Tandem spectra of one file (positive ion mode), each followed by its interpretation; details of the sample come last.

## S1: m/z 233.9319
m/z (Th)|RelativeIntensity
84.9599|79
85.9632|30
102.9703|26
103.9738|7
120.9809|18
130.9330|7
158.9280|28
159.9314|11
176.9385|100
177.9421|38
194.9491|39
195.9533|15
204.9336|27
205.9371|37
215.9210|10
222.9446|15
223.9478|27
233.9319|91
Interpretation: Reads as inorganic or metal-containing ion. Observed at 0.9 min.

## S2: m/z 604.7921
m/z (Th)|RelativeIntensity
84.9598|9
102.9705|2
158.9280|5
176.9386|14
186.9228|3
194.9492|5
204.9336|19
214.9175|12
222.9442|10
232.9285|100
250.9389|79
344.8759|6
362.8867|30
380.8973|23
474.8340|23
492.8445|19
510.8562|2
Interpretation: Reads as inorganic or metal-containing ion. Observed at 0.9 min.

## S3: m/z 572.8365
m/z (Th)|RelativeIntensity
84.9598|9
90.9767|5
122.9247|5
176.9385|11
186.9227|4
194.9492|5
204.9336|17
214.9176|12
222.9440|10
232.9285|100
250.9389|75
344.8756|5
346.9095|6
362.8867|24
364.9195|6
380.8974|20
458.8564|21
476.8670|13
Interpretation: Reads as inorganic or metal-containing ion. Observed at 0.9 min.

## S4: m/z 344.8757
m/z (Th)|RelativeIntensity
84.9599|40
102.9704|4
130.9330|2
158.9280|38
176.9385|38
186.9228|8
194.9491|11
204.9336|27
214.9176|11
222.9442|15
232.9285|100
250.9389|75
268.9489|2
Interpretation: Reads as inorganic or metal-containing ion. Observed at 0.9 min.

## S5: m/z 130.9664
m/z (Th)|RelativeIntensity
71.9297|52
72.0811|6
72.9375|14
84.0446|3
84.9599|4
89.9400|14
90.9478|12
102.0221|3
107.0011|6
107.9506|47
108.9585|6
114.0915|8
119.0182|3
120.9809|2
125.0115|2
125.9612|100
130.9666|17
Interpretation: Reads as inorganic or metal-containing ion. Observed at 1.0 min.

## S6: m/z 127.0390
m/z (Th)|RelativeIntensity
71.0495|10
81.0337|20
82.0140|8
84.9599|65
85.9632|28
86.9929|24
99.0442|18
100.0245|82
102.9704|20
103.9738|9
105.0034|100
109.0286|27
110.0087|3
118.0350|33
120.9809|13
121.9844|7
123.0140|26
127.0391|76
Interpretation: Ion formula probably C6H7O3+. Some main peaks are unassigned, so the spectrum may be mixed. Observed at 1.0 min.

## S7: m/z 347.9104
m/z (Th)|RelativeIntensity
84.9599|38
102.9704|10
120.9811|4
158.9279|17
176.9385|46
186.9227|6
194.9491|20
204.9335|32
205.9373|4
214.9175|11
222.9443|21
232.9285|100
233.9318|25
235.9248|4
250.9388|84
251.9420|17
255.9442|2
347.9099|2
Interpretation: Reads as inorganic or metal-containing ion. Observed at 0.9 min.

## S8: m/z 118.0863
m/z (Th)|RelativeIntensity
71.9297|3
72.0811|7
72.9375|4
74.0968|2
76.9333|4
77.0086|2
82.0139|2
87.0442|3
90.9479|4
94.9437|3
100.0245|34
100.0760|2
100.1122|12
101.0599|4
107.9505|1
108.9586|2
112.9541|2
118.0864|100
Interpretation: Ion formula C5H12NO2+; adduct and structure open. Observed at 1.0 min.

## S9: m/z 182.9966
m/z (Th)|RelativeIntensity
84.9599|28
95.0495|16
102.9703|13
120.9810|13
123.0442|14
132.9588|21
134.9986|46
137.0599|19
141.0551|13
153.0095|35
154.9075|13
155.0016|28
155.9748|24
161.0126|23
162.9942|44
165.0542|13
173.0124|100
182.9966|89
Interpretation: Reads as calcium adduct ion (CaC6H7O4+). A better scan would help confirm this. Observed at 1.0 min.

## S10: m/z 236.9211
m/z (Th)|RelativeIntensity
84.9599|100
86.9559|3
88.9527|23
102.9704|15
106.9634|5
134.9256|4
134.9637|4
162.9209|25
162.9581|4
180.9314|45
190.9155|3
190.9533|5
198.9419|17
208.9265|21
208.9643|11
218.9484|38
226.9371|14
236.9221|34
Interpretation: Reads as inorganic or metal-containing ion. Observed at 0.9 min.

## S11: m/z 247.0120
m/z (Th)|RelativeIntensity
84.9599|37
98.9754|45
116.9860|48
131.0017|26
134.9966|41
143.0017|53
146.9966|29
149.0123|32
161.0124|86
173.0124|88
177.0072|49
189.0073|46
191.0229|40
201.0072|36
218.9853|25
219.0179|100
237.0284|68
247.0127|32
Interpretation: Reads as metal adduct ion. Observed at 0.9 min.

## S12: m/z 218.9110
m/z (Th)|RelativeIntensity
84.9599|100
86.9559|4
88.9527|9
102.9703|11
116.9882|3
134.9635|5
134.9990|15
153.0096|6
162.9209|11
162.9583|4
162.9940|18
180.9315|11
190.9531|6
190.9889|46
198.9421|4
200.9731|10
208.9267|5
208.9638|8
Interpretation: Reads as inorganic or metal-containing ion. Observed at 0.9 min.

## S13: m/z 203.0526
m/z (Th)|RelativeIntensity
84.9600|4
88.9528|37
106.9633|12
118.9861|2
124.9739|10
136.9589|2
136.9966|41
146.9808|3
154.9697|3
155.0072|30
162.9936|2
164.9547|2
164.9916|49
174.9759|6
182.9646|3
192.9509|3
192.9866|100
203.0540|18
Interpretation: Ion formula probably C6H12NaO6+. A better scan would help confirm this. Some main peaks are unassigned, so the spectrum may be mixed. Observed at 0.9 min.

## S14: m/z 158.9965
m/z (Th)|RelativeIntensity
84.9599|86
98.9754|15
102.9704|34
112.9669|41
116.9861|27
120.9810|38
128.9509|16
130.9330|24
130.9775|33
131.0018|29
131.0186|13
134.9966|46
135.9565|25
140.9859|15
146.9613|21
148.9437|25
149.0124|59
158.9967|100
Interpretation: Reads as inorganic or metal-containing ion. Observed at 0.9 min.

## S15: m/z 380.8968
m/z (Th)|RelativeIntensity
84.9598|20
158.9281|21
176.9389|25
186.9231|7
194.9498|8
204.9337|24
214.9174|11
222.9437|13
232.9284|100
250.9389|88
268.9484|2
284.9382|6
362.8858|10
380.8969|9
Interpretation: Reads as inorganic or metal-containing ion. Observed at 0.9 min.

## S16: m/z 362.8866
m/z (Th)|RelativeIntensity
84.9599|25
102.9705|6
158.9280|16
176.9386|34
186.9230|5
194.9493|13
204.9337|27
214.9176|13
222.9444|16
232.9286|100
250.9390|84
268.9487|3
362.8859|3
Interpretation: Reads as inorganic or metal-containing ion. Observed at 1.0 min.

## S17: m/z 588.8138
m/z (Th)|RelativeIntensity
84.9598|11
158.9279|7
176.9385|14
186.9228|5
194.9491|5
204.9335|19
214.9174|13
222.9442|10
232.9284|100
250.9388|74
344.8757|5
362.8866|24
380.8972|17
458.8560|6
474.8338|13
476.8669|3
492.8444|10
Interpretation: Reads as inorganic or metal-containing ion. Observed at 0.9 min.

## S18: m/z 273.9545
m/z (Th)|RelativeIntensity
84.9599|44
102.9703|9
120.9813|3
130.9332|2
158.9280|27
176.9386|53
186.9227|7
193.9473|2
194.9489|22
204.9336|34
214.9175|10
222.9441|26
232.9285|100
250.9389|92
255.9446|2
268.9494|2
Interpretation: Reads as inorganic or metal-containing ion. Observed at 0.9 min.

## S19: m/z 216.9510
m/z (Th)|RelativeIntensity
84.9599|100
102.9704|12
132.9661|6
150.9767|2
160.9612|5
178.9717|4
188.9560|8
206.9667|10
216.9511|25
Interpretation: Reads as inorganic or metal-containing ion. Observed at 1.0 min.

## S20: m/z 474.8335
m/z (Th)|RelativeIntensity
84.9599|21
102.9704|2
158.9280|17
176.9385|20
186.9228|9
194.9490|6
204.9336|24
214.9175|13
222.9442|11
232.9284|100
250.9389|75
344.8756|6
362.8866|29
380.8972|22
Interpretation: Reads as inorganic or metal-containing ion. Observed at 0.9 min.

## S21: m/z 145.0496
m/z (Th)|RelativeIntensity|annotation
71.0495|26|C4H7O+ (loss of C2H2O3)
81.0337|10|C5H5O+ (loss of CH2O2 + H2O)
83.0129|3|
84.9599|23|
85.0286|8|C4H5O2+ (loss of C2H4O2)
85.9632|4|
99.0442|100|C5H7O2+ (loss of CH2O2)
100.0244|7|
102.9704|9|
105.0034|9|
118.0350|5|
120.9810|11|
122.0194|5|
127.0391|22|C6H7O3+ (loss of H2O)
128.0194|13|
134.9973|4|
135.0079|4|
145.0497|17|C6H9O4+ (precursor)
Interpretation: Ion formula C6H9O4+; adduct and structure open. A better scan would help confirm this. Observed at 0.9 min.

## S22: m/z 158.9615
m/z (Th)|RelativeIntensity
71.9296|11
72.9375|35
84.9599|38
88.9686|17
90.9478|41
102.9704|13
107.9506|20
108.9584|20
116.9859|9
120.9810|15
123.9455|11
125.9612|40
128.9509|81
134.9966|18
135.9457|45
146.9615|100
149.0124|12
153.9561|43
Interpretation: Reads as inorganic or metal-containing ion. Observed at 1.0 min.

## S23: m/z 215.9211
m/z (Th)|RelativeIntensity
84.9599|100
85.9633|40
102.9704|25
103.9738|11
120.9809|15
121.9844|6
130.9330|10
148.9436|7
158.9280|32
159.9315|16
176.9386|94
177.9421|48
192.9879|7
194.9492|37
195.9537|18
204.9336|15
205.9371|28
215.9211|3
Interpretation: Reads as inorganic or metal-containing ion. Observed at 0.9 min.

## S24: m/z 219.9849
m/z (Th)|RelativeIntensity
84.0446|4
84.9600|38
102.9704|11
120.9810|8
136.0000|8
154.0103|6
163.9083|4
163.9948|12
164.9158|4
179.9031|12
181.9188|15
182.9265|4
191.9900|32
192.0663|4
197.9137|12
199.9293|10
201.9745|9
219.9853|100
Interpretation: Reads as inorganic or metal-containing ion. Observed at 1.0 min.

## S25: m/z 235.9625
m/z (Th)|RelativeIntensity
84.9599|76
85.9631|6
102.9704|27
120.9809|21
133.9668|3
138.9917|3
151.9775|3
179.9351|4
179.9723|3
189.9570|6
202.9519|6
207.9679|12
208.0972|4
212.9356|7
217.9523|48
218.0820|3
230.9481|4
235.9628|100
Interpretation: Reads as inorganic or metal-containing ion. Observed at 1.0 min.

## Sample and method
Sample origin: Solanum lycopersicum
MS platform: Q Exactive
Sample: material: Surface; method: Scherzo column, positive ESI, Q Exactive; extract: moist swab (50% ethanol)
Study: Tomato Endophyte Positive Mode
